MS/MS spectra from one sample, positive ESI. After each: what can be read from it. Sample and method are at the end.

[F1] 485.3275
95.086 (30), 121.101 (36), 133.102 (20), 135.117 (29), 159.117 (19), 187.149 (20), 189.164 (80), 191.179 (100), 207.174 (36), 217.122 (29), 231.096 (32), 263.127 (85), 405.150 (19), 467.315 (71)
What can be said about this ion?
C30H45O5+; most likely C30H44O5 as [M+H]+. No structure assigned. Retention time: 312 s.
Annotated peaks: 467.315 = C30H43O4+ loss of H2O | 263.127 = C15H19O4+ | 217.122 = C14H17O2+ | 207.174 = C14H23O+ | 191.179 = C14H23+ | 189.164 = C14H21+ | 187.149 = C14H19+ | 159.117 = C12H15+ | 135.117 = C10H15+ | 133.102 = C10H13+ | 121.101 = C9H13+ | 95.086 = C7H11+

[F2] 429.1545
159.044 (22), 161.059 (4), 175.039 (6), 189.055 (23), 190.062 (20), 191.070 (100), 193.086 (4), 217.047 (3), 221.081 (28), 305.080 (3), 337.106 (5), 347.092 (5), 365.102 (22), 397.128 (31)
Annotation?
C23H25O8+; most likely C23H24O8 as [M+H]+. No structure assigned. Retention time: 314 s.
Annotated peaks: 397.128 = C22H21O7+ loss of CH4O | 365.102 = C21H17O6+ loss of C2H8O2 | 347.092 = C21H15O5+ loss of C2H10O3 | 221.081 = C12H13O4+ | 191.070 = C11H11O3+ | 190.062 = C11H10O3+• | 189.055 = C11H9O3+ | 175.039 = C10H7O3+ | 159.044 = C10H7O2+
Structure candidates for C23H24O8 [M+H]+, most likely first: COC(=O)C=Cc1ccc(OCOc2ccc(C=CC(=O)OC)cc2OC)c(OC)c1 18% | COC(=O)C=Cc1cc(OC)c2c(c1)C(C(=O)OC)C(c1ccc(OC)c(OC)c1)O2 7% | none of these 75%

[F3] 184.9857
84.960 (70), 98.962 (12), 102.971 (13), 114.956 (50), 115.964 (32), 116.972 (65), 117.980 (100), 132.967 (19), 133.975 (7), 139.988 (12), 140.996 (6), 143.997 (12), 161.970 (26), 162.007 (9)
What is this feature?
Reads as inorganic or metal-containing ion. Retention time: 315 s.

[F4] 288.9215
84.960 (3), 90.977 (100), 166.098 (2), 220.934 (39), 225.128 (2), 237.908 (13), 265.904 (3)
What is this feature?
Reads as inorganic or metal-containing ion. Retention time: 315 s.

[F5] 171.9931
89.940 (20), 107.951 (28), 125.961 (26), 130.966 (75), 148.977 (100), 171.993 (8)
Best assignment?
Reads as inorganic or metal-containing ion. Retention time: 316 s.

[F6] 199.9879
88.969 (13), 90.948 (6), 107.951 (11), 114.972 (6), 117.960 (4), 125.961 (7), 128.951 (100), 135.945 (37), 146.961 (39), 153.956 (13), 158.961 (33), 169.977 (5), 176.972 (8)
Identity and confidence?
Reads as inorganic or metal-containing ion. Retention time: 316 s.

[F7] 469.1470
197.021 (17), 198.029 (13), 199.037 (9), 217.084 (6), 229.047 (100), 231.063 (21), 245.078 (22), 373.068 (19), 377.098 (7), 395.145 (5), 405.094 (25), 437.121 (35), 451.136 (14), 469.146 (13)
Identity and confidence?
Ion formula probably C23H26NaO9+. Another ion of the same compound would help confirm this. Retention time: 318 s.
Annotated peaks: 469.146 = precursor | 451.136 = C23H24NaO8+ loss of H2O | 437.121 = C22H22NaO8+ loss of CH4O | 245.078 = C12H14NaO4+ | 231.063 = C11H12NaO4+ | 229.047 = C11H10NaO4+ | 217.084 = C11H14NaO3+ | 199.037 = C10H8NaO3+ | 198.029 = C10H7NaO3+• | 197.021 = C10H6NaO3+

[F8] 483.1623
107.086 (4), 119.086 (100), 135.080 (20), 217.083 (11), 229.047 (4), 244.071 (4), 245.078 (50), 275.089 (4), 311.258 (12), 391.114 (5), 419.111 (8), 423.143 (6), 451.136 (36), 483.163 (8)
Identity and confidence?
C24H28NaO9+; most likely C24H28O9 as [M+Na]+. No structure assigned. Retention time: 318 s.
Annotated peaks: 483.163 = precursor | 451.136 = C23H24NaO8+ loss of CH4O | 423.143 = C22H24NaO7+ loss of C2H4O2 | 275.089 = C13H16NaO5+ | 245.078 = C12H14NaO4+ | 217.083 = C11H14NaO3+ | 135.080 = C9H11O+ | 119.086 = C9H11+ | 107.086 = C8H11+
Structure candidates for C24H28O9 [M+Na]+, most likely first: COC(=O)C=CC1=CC2C(=O)C(OC)(OC)C1C(C(=O)OC)C2c1ccc(OC)c(OC)c1 44% | CC=CC1=CC2(OC)C(=O)C(OC)(OC)C1C(C(=O)OC)C2c1cc(OC)c2c(c1)OCO2 (in silico) 3% | none of these 53%

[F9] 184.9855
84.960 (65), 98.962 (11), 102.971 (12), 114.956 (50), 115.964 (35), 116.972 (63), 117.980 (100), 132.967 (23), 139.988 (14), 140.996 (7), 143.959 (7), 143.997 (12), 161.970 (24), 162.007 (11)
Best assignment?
Reads as inorganic or metal-containing ion. Retention time: 321 s.

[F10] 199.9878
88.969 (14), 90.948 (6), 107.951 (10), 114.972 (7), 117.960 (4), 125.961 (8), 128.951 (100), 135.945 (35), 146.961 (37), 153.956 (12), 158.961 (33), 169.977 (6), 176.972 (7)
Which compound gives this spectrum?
Reads as inorganic or metal-containing ion. Retention time: 323 s.

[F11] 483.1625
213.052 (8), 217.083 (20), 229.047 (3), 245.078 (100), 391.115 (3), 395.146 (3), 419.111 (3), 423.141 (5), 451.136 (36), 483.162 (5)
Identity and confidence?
Ion formula probably C24H28NaO9+. Retention time: 324 s.
Annotated peaks: 483.162 = precursor | 451.136 = C23H24NaO8+ loss of CH4O | 423.141 = C22H24NaO7+ loss of C2H4O2 | 245.078 = C12H14NaO4+ | 217.083 = C11H14NaO3+ | 213.052 = C11H10NaO3+
Structure candidates for C24H28O9 [M+Na]+, most likely first: COC(=O)C=CC1=CC2C(=O)C(OC)(OC)C1C(C(=O)OC)C2c1ccc(OC)c(OC)c1 36% | none of these 64%

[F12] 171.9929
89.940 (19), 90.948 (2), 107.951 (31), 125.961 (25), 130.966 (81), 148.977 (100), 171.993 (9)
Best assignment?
Reads as inorganic or metal-containing ion. Retention time: 325 s.

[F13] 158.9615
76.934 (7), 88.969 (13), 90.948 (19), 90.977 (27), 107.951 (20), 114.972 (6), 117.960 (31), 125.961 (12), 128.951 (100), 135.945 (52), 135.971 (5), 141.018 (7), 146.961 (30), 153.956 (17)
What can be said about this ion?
Reads as inorganic or metal-containing ion. Retention time: 326 s.

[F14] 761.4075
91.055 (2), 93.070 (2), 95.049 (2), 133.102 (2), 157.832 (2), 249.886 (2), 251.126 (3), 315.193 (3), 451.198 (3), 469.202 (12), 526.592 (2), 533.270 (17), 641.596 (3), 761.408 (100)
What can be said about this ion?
Ion formula probably C39H62NaO13+. Retention time: 326 s.

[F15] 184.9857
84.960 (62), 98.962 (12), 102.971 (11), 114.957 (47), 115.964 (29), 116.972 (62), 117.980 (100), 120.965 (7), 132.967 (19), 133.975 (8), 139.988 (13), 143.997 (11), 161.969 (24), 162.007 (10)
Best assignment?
Reads as inorganic or metal-containing ion. Retention time: 326 s.

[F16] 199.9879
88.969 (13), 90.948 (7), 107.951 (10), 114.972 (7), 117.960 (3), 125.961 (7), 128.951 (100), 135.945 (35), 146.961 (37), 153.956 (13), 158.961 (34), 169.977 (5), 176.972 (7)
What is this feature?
Reads as inorganic or metal-containing ion. Retention time: 328 s.

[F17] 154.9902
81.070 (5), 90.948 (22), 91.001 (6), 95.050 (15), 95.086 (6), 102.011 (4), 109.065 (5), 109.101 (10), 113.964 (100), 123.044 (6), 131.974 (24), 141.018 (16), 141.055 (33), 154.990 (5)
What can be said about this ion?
Reads as iron adduct ion (FeC4H7N2O+). Retention time: 330 s.

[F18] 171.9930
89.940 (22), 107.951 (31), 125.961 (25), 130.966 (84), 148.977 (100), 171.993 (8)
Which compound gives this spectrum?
Reads as inorganic or metal-containing ion. Retention time: 331 s.

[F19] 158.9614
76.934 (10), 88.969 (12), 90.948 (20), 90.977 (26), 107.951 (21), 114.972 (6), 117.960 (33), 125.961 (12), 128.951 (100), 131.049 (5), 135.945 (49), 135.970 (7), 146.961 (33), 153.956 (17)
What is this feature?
Reads as inorganic or metal-containing ion. Retention time: 332 s.

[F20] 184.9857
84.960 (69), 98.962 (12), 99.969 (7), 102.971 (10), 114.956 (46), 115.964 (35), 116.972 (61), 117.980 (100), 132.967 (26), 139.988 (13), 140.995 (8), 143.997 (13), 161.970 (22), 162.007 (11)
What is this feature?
Reads as inorganic or metal-containing ion. Retention time: 332 s.

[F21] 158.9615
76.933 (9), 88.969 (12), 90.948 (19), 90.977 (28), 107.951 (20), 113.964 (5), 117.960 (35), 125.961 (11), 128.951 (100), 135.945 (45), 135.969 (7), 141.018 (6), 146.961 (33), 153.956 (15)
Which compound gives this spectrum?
Reads as inorganic or metal-containing ion. Retention time: 338 s.

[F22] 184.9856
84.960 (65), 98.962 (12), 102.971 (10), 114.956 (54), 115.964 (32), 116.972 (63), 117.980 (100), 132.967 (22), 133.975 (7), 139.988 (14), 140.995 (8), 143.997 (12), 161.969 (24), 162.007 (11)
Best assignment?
Reads as inorganic or metal-containing ion. Retention time: 338 s.

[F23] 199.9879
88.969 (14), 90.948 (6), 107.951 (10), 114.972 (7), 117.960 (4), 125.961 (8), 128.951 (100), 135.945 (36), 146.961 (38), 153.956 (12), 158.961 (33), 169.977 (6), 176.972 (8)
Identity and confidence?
Reads as inorganic or metal-containing ion. Retention time: 339 s.

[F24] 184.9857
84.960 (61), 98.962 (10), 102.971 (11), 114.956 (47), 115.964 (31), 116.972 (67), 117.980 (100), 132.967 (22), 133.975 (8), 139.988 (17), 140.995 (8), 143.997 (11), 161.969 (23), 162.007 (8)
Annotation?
Reads as inorganic or metal-containing ion. Retention time: 344 s.

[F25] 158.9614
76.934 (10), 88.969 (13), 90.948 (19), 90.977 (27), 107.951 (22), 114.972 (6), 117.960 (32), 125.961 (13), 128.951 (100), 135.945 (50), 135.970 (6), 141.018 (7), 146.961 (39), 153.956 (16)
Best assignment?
Reads as inorganic or metal-containing ion. Retention time: 344 s.

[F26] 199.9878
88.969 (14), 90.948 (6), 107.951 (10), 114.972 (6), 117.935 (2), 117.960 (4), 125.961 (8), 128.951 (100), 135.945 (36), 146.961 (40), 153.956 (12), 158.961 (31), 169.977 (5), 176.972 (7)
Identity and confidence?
Reads as inorganic or metal-containing ion. Retention time: 344 s.

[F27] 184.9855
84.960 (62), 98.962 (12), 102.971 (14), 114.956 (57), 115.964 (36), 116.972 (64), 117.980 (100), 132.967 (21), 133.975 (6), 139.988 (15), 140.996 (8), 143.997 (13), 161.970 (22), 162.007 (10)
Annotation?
Reads as inorganic or metal-containing ion. Retention time: 350 s.

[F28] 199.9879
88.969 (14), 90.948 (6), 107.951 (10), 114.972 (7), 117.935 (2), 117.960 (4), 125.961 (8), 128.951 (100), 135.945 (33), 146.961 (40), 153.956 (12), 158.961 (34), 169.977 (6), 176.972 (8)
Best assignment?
Reads as inorganic or metal-containing ion. Retention time: 350 s.

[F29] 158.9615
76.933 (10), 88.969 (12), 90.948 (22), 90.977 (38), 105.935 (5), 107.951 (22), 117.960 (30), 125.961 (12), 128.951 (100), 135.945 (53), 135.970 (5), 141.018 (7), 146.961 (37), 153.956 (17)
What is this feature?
Reads as inorganic or metal-containing ion. Retention time: 354 s.

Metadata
Organism: Stachytarpheta cayennensis
Instrument: Q Exactive
Latitude and longitude as deposited: 21.62 N, 158.01 W
Method: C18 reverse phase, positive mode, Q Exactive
Extract: methanol-water (4:1)
Material: plant
Title: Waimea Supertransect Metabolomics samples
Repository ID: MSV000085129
